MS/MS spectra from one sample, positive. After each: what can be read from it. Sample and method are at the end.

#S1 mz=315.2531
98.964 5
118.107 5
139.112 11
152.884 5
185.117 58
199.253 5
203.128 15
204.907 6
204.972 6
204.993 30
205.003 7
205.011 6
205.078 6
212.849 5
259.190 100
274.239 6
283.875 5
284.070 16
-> Losses from the precursor: C4H8 to 259.190. Small ions: 139.112 C9H15O+. Tentative formulas, best first: C18H35O4+ (score 0.25, explains 37%). tR 33.1 min.

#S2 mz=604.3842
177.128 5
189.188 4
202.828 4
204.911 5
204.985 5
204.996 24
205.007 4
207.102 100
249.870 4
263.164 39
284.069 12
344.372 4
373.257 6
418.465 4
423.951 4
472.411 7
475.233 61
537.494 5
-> [M+NH4]+ of C34H50O8, probably Cc1cc(CCC(=O)OCCOCCOCCOC(=O)CCc2cc(C)c(O)c(C(C)(C)C)c2)cc(C(C)(C)C)c1O. Confidence 0.77. tR 33.8 min.
Candidates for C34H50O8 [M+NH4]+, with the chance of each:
  Cc1cc(CCC(=O)OCCOCCOCCOC(=O)CCc2cc(C)c(O)c(C(C)(C)C)c2)cc(C(C)(C)C)c1O 77%
  something else 23%
Peaks:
  177.128: C12H17O+
  207.102: C12H15O3+
  263.164: C16H23O3+
  475.233: C26H35O8+

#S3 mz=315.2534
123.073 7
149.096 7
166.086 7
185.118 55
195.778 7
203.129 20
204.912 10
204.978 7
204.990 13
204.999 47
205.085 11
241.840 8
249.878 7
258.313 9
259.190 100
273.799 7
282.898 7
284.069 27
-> Ion formula probably C18H35O4+. Confidence 0.80. tR 34.0 min.
Candidates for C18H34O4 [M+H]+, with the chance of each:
  Dibutyl sebacate, CCCCOC(=O)CCCCCCCCC(=O)OCCCC 44%
  10-octoxy-10-oxodecanoic acid, CCCCCCCCOC(=O)CCCCCCCCC(=O)O 3%
  something else 53%
Peaks:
  149.096: C10H13O+
  185.118: C10H17O3+
  203.129: C10H19O4+
  259.190: C14H27O4+

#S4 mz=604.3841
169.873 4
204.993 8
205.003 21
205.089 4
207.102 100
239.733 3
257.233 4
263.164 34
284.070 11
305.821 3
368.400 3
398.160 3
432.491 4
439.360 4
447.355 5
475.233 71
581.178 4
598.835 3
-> [M+NH4]+ of C34H50O8, probably Cc1cc(CCC(=O)OCCOCCOCCOC(=O)CCc2cc(C)c(O)c(C(C)(C)C)c2)cc(C(C)(C)C)c1O. Confidence 0.78. tR 34.9 min.
Candidates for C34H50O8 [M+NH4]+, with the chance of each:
  Cc1cc(CCC(=O)OCCOCCOCCOC(=O)CCc2cc(C)c(O)c(C(C)(C)C)c2)cc(C(C)(C)C)c1O 78%
  something else 22%
Peaks:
  207.102: C12H15O3+
  263.164: C16H23O3+
  475.233: C26H35O8+

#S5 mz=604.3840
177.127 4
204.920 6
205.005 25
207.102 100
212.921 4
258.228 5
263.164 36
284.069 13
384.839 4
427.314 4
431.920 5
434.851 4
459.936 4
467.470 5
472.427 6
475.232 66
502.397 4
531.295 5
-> [M+NH4]+ of C34H50O8; a weak lead is Cc1cc(CCC(=O)OCCOCCOCCOC(=O)CCc2cc(C)c(O)c(C(C)(C)C)c2)cc(C(C)(C)C)c1O or something close to it. This spectrum alone may not be enough to confirm it. Confidence 0.59. tR 35.5 min.
Candidates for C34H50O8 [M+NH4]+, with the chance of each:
  Cc1cc(CCC(=O)OCCOCCOCCOC(=O)CCc2cc(C)c(O)c(C(C)(C)C)c2)cc(C(C)(C)C)c1O 44%
  something else 56%
Peaks:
  207.102: C12H15O3+
  263.164: C16H23O3+
  475.232: C26H35O8+
  531.295: C30H43O8+

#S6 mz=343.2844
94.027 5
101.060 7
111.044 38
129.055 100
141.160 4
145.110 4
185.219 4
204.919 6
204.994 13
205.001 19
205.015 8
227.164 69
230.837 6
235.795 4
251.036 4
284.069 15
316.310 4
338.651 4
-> Tentative formulas, best first: C20H39O4+ (score 0.58, explains 41%). If right, neutral C20H38O4, [M+H]+. If C20H39O4+: fragment formulas: 227.164 C13H23O3+, 129.055 C6H9O3+, 111.044 C6H7O2+, 101.060 C5H9O2+. tR 35.7 min.

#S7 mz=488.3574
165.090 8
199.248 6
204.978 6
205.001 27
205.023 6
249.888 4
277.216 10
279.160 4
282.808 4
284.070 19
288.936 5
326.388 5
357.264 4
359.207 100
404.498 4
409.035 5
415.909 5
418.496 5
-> [M+NH4]+ of C26H46O7; a weak lead is CC(C)(C)CC(C)(C)c1ccc(OCCOCCOCCOCCOCCOCCO)cc1 or something close to it. Confidence 0.52. tR 35.8 min.
Candidates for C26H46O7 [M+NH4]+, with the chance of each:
  CC(C)(C)CC(C)(C)c1ccc(OCCOCCOCCOCCOCCOCCO)cc1 35%
  something else 65%
Peaks:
  165.090: C10H13O2+
  357.264: C20H37O5+
  359.207: C18H31O7+

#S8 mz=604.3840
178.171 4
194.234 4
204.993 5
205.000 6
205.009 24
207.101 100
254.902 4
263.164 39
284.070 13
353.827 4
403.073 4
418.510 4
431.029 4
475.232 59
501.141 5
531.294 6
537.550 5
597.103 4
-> [M+NH4]+ of C34H50O8, probably Cc1cc(CCC(=O)OCCOCCOCCOC(=O)CCc2cc(C)c(O)c(C(C)(C)C)c2)cc(C(C)(C)C)c1O. Confidence 0.78. tR 36.0 min.
Candidates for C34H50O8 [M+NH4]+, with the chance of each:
  Cc1cc(CCC(=O)OCCOCCOCCOC(=O)CCc2cc(C)c(O)c(C(C)(C)C)c2)cc(C(C)(C)C)c1O 78%
  something else 22%
Peaks:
  207.101: C12H15O3+
  263.164: C16H23O3+
  475.232: C26H35O8+
  531.294: C30H43O8+

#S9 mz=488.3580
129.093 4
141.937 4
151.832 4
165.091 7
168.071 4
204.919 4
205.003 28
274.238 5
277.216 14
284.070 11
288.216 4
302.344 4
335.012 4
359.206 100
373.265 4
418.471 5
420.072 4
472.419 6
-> [M+NH4]+ of C26H46O7; a weak lead is CC(C)(C)CC(C)(C)c1ccc(OCCOCCOCCOCCOCCOCCO)cc1 or something close to it. Confidence 0.52. tR 36.4 min.
Candidates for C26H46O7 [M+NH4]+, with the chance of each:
  CC(C)(C)CC(C)(C)c1ccc(OCCOCCOCCOCCOCCOCCO)cc1 37%
  something else 63%
Peaks:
  165.091: C10H13O2+
  274.238: C15H32NO3+
  359.206: C18H31O7+

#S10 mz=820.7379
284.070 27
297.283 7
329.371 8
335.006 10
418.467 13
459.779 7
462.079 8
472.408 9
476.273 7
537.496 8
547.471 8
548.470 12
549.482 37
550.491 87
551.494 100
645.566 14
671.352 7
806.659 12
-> Ion formula probably C51H98NO6+. tR 36.7 min.

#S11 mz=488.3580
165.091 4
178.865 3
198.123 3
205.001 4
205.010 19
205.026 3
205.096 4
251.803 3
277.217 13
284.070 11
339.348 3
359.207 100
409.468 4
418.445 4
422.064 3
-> [M+NH4]+ of C26H46O7; a weak lead is CC(C)(C)CC(C)(C)c1ccc(OCCOCCOCCOCCOCCOCCO)cc1 or something close to it. Confidence 0.52. tR 36.9 min.
Candidates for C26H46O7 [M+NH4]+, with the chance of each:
  CC(C)(C)CC(C)(C)c1ccc(OCCOCCOCCOCCOCCOCCO)cc1 37%
  something else 63%
Peaks:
  359.207: C18H31O7+

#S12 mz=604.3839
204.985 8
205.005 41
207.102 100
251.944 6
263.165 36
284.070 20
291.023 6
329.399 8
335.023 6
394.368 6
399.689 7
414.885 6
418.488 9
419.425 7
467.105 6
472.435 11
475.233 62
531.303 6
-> Ion formula probably C34H54NO8+. This scan alone may not settle the call. Confidence 0.72. tR 37.1 min.
Peaks:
  207.102: C12H15O3+
  263.165: C16H23O3+
  394.368: C25H48NO2+
  475.233: C26H35O8+

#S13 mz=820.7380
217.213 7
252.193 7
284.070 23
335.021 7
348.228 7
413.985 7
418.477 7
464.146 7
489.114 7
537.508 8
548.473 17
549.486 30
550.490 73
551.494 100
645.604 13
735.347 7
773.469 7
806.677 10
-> Ion formula probably C51H98NO6+. tR 37.2 min.

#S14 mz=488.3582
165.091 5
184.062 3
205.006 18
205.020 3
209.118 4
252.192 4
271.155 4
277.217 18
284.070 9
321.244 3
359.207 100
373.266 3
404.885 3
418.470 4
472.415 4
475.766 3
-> [M+NH4]+ of C26H46O7; a weak lead is CC(C)(C)CC(C)(C)c1ccc(OCCOCCOCCOCCOCCOCCO)cc1 or something close to it. Confidence 0.52. tR 37.4 min.
Candidates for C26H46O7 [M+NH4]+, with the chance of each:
  CC(C)(C)CC(C)(C)c1ccc(OCCOCCOCCOCCOCCOCCO)cc1 37%
  something else 63%
Peaks:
  165.091: C10H13O2+
  359.207: C18H31O7+

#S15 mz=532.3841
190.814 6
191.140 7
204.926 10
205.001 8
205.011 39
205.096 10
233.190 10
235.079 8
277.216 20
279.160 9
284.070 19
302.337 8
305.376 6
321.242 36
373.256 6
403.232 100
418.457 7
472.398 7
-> Ion formula probably C28H54NO8+. Confidence 0.54. tR 37.9 min.
Peaks:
  233.190: C16H25O+
  277.216: C18H29O2+
  279.160: C16H23O4+
  403.232: C20H35O8+

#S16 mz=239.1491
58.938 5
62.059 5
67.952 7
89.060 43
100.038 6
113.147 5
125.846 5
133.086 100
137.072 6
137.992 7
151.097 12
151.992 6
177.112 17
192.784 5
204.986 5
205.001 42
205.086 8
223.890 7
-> Small ions: 151.097 C6H15O4+, 133.086 C6H13O3+, 89.060 C4H9O2+. tR 38.2 min.

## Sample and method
Species: Chlorella sorokiniana
Mass spectrometer: LTQ Orbitrap
Study design: Chlorella sorokiniana cultures were extracted with different organic solvents to compare the metabolites recovered. The design compares extraction solvents with two replicate extractions each.
This injection: extract: acetonitrile; material: culture
Data set: Thesis - Chapter 3: Extraction Solvent
